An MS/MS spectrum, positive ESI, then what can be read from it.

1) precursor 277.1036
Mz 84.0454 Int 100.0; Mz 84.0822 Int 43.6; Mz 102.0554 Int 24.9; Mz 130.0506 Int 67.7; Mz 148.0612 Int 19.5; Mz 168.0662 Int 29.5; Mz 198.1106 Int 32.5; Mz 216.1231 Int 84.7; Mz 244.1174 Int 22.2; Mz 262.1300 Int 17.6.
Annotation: Mass differences fit C5H7NO3 to 148.0612. Likely .gamma.-Glutamyl-L-glutamic Acid, NC(CCC(=O)NC(CCC(=O)O)C(=O)O)C(=O)O (C10H16N2O7, [M+H]+). Likely class: Carboxylic acids and derivatives. Confidence 0.81. tR 18 s.
Structure candidates for C10H16N2O7 [M+H]+, most likely first: .gamma.-Glutamyl-L-glutamic Acid, NC(CCC(=O)NC(CCC(=O)O)C(=O)O)C(=O)O: 0.81; 2-[(4-amino-1-carboxy-4-oxobutyl)amino]pentanedioic acid, NC(=O)CCC(NC(CCC(=O)O)C(=O)O)C(=O)O: 0.04; Glu-glu, NC(CCC(=O)O)C(=O)NC(CCC(=O)O)C(=O)O: 0.04; other: 0.11

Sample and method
Organism or sample type: Mus musculus
MS platform: maXis
This injection: material: feces; sex: male; method: C18 reverse phase, positive ESI, Bruker maXis Impact; time: day 11; extract: 50% methanol; health: unhealthy (Salmonella infected); treatment: Salmonella infection
Data set: SEED - Mouse Fecal Samples
